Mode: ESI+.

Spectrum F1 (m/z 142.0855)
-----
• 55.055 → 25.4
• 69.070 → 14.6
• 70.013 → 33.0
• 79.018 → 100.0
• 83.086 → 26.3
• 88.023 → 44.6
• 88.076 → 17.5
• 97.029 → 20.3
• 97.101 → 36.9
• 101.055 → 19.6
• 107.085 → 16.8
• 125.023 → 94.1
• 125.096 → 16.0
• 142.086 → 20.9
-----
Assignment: Ion formula C7H12NO2+; adduct and structure open. Possibly formed in the source. Much of the strong signal is not assigned to this ion. Observed at 515 s.

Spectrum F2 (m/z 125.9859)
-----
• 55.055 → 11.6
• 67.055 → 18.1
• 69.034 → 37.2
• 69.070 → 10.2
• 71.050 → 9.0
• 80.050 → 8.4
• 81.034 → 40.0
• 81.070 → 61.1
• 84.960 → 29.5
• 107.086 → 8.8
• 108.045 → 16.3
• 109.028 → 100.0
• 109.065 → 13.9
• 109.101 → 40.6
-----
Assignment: Not annotated. Observed at 517 s.

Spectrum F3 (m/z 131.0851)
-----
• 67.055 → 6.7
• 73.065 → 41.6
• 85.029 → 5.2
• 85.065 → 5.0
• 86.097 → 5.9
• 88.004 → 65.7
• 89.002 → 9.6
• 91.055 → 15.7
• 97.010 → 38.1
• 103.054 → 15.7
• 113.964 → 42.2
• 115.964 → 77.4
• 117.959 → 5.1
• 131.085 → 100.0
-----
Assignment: Ion formula C10H11+; adduct and structure open. Possibly formed in the source. Much of the strong signal is not assigned to this ion. Observed at 516 s.

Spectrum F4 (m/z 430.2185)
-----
• 72.081 → 2.9
• 114.091 → 2.5
• 131.085 → 10.1 [C10H11+]
• 133.028 → 7.7 [C8H5O2+]
• 145.101 → 3.9
• 149.059 → 2.7
• 161.059 → 4.1 [C10H9O2+]
• 182.078 → 100.0 [C7H13NNaO3+]
• 183.082 → 3.5
• 185.132 → 2.5
• 213.128 → 2.5
• 231.137 → 8.4 [C15H19O2+]
• 271.129 → 18.0 [C15H20NaO3+]
• 430.220 → 29.6 [precursor]
-----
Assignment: Tentatively Berkedrimane B, CC(=O)NC(C(=O)OC1CCC(C)(C)C2CC=C3C(=O)OCC3(O)C12C)C(C)C or a related isomer (C22H33NO6, [M+Na]+). Observed at 515 s.
Ranked candidates for C22H33NO6 [M+Na]+: 49% Berkedrimane B, CC(=O)NC(C(=O)OC1CCC(C)(C)C2CC=C3C(=O)OCC3(O)C12C)C(C)C; 10% Minioluteumide E, CC(=O)NC(C(=O)OC1CC2C(C)(C)CCC(O)C2(C)C2=C1C(=O)OC2)C(C)C; 5% Minioluteumide D, CC(=O)NC(C(=O)OC1CCC(C)(C)C2CC(O)C3=C(COC3=O)C12C)C(C)C; 36% other

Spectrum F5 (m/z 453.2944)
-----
• 72.081 → 31.9 [C4H10N+]
• 114.092 → 43.4 [C6H12NO+]
• 131.085 → 70.6 [C10H11+]
• 133.028 → 58.1 [C8H5O2+]
• 145.101 → 15.0 [C11H13+]
• 149.059 → 14.9 [C9H9O2+]
• 155.011 → 12.6
• 160.097 → 13.6 [C7H14NO3+]
• 161.060 → 31.2 [C10H9O2+]
• 187.148 → 13.8 [C14H19+]
• 195.117 → 12.5 [C15H15+]
• 213.127 → 13.7 [C15H17O+]
• 231.137 → 100.0 [C15H19O2+]
• 339.288 → 76.6 [C21H39O3+]
-----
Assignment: Tentative composition C24H41N2O6+. This ion alone may not settle the call. Observed at 515 s.

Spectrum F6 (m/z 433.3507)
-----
• 67.055 → 53.6 [C5H7+]
• 79.055 → 24.2 [C6H7+]
• 81.070 → 89.7 [C6H9+]
• 93.070 → 35.4 [C7H9+]
• 95.086 → 100.0 [C7H11+]
• 107.086 → 35.5 [C8H11+]
• 109.101 → 60.8 [C8H13+]
• 121.101 → 80.1 [C9H13+]
• 131.085 → 30.8 [C10H11+]
• 135.117 → 56.9 [C10H15+]
• 149.132 → 33.6 [C11H17+]
• 163.148 → 50.1 [C12H19+]
• 343.299 → 39.5 [C24H39O+ (loss of H10O5)]
• 361.309 → 76.5 [C24H41O2+ (loss of H8O4)]
-----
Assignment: C24H49O6+; most likely C24H48O6 as [M+H]+. No structure assigned. Observed at 516 s.
Ranked candidates for C24H48O6 [M+H]+: 6% CCCCCCCC(O)C(O)CCC(O)C(O)CCCCCCCCCCC(=O)O (in silico); 4% Tetrasclerol F, CCCCCCCCCC(O)C(O)CCC(O)C(O)CCCCCCCCC(=O)O; 90% other

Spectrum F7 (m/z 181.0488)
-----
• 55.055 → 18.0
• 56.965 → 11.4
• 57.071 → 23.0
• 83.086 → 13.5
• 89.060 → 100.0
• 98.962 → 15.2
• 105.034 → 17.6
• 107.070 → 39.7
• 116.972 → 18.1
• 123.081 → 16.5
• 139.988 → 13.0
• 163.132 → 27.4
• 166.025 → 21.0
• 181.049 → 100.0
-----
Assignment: Tentative composition C9H9O4+. Observed at 516 s.

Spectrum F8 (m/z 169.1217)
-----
• 69.034 → 17.8 [C4H5O+]
• 81.070 → 33.6 [C6H9+ (loss of C4H8O2)]
• 93.070 → 73.3 [C7H9+ (loss of C3H8O2)]
• 96.961 → 25.1
• 99.044 → 16.2 [C5H7O2+ (loss of C5H10)]
• 107.086 → 58.8 [C8H11+ (loss of C2H6O2)]
• 109.065 → 35.5 [C7H9O+ (loss of C3H8O)]
• 109.101 → 35.0 [C8H13+ (loss of C2H4O2)]
• 123.080 → 19.1 [C8H11O+ (loss of C2H6O)]
• 123.117 → 41.0 [C9H15+ (loss of CH2O2)]
• 128.950 → 100.0
• 133.100 → 38.3 [C10H13+ (loss of 2 H2O)]
• 151.111 → 27.6 [C10H15O+ (loss of H2O)]
• 169.122 → 17.4 [precursor]
-----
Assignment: C10H17O2+; most likely C10H16O2 as [M+H]+. No structure assigned. Observed at 513 s.

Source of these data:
Organisms in the study include: Bacteria, Fungi
MS platform: Q Exactive Plus
Preparation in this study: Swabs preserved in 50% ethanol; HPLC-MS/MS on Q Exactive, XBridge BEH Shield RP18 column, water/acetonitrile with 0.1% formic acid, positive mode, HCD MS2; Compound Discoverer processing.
Material: building material coupon swab
Setting: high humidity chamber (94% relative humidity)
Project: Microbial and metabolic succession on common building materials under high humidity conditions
Keywords: metabolomics, built environment
